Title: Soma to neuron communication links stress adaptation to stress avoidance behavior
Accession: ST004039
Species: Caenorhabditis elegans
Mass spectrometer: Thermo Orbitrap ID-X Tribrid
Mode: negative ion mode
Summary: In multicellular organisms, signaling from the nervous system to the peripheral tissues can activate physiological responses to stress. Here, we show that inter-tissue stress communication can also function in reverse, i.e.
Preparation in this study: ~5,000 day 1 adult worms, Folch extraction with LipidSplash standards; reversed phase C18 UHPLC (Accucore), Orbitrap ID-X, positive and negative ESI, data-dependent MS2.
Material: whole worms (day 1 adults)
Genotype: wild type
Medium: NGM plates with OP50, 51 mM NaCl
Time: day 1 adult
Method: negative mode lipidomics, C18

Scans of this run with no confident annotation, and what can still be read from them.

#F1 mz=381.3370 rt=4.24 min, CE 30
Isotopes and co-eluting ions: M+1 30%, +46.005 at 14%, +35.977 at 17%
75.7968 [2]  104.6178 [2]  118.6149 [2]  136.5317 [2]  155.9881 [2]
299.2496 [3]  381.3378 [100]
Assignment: The ion is C24H45O3-. This scan alone may not settle the call.

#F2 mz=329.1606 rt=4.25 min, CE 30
59.0138 [100][C2H3O2-]  87.0088 [42][C3H3O3-]  92.1033 [19]  272.7865 [21]  275.3458 [18]
329.1603 [73][C16H25O7- (precursor)]
Assignment: Ion formula probably C16H25O7-. This scan alone may not settle the call. Confidence 0.90. The spectrum may be mixed.

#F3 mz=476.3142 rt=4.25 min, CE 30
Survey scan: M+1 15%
59.0139 [15][C2H3O2-]  61.9881 [10]  68.8897 [6]  140.0117 [12][C2H7NO4P-]  196.0390 [31]
279.2683 [11][C19H35O- loss of C5H12NO5P]  476.3152 [100][C24H47NO6P- (precursor)]
Assignment: The ion is C24H47NO6P-. Confidence 0.95.

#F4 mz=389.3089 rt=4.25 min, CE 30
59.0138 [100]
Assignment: Not annotated. The spectrum may be mixed.

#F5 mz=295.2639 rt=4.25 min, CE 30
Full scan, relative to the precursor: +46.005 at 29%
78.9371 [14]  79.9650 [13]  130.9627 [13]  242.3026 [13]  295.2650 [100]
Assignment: Ion formula probably C19H35O2-. This scan alone may not settle the call.

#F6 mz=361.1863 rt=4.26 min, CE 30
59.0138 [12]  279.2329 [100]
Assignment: The ion is C17H29O8-. This scan alone may not settle the call. Much of the strong signal is not assigned to this ion. The spectrum may be mixed.

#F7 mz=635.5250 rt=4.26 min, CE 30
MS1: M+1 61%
100.9336 [8]  266.1910 [5]  279.2325 [100][C18H31O2-]  279.2682 [8][C19H35O-]  280.2377 [7]
353.2443 [5]
Assignment: Ion formula probably C39H71O6-. Confidence 0.64.

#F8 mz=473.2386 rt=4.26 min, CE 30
59.0140 [100][C2H3O2-]  67.3083 [21]  115.1801 [19]  168.9297 [20]
Assignment: Ion formula probably C23H37O10-. Another ion of the same compound would help confirm this. Confidence 0.63. The spectrum may be mixed.

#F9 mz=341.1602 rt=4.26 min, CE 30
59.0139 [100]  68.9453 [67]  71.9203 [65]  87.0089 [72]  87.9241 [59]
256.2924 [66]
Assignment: Ion formula probably C17H25O7-. This scan alone may not settle the call. The spectrum may be mixed.

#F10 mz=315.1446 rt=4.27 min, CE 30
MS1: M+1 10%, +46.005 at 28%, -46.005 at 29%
57.0345 [10][C3H5O-]  59.0138 [100][C2H3O2-]  73.0293 [9][C3H5O2-]  87.0086 [30][C3H3O3-]  87.0449 [9][C4H7O2-]
89.0243 [6][C3H5O3-]  91.0218 [8]  97.0657 [6][C6H9O-]  99.0450 [6][C5H7O2-]  113.0607 [7][C6H9O2-]
127.0399 [6][C6H7O3- loss of C9H16O4]  129.0555 [4][C6H9O3- loss of C9H14O4]  143.0714 [9][C7H11O3- loss of C8H12O4]  255.1246 [6][C13H19O5- loss of C2H4O2]  255.1977 [8]
255.2337 [35]  297.2431 [8]  315.1447 [29][C15H23O7- (precursor)]
Assignment: Ion formula probably C15H23O7-. Confidence 0.69.

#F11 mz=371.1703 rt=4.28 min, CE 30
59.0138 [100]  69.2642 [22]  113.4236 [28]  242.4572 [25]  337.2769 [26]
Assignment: The ion is C18H27O8-. This scan alone may not settle the call. Much of the strong signal is not assigned to this ion. The spectrum may be mixed.

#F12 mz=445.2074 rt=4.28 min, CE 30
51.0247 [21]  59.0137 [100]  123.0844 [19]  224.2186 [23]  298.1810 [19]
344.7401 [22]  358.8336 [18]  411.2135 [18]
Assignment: Unknown. The spectrum may be mixed.

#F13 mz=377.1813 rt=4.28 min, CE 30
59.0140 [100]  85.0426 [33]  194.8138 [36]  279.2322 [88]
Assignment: The ion is C17H29O9-. This scan alone may not settle the call. Much of the strong signal is not assigned to this ion. The spectrum may be mixed.

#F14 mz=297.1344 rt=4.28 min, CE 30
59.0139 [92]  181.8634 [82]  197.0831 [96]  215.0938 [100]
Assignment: Ion formula probably C15H21O6-. This scan alone may not settle the call. The spectrum may be mixed.

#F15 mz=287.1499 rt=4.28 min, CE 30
59.0138 [100][C2H3O2-]  62.9455 [4]  73.9264 [4]  87.0090 [9][C3H3O3-]  113.0613 [5][C6H9O2- loss of C8H14O4]
185.9633 [7]  203.9735 [12]  225.1596 [5]  227.9742 [17]
Assignment: Ion formula probably C14H23O6-. Confidence 0.57. The spectrum may be mixed.

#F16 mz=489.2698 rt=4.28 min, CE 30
59.0138 [100][C2H3O2-]  61.9884 [29]  87.0087 [54][C3H3O3-]  118.8522 [28]  159.9281 [31]
Assignment: Ion formula probably C24H41O10-. This scan alone may not settle the call. Confidence 0.85. The spectrum may be mixed.

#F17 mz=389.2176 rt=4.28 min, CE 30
59.0138 [100][C2H3O2-]
Assignment: Ion formula probably C19H33O8-. Confidence 0.66. The spectrum may be mixed.

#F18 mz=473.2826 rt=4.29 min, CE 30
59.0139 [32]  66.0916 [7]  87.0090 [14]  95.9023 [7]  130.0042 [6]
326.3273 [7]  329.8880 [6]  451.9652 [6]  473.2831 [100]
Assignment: Unassigned. The spectrum may be mixed.

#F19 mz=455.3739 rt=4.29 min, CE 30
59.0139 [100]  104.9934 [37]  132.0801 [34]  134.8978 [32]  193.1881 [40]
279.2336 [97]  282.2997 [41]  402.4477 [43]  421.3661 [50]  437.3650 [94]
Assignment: Ion formula probably C27H51O5-. This scan alone may not settle the call. The spectrum may be mixed.
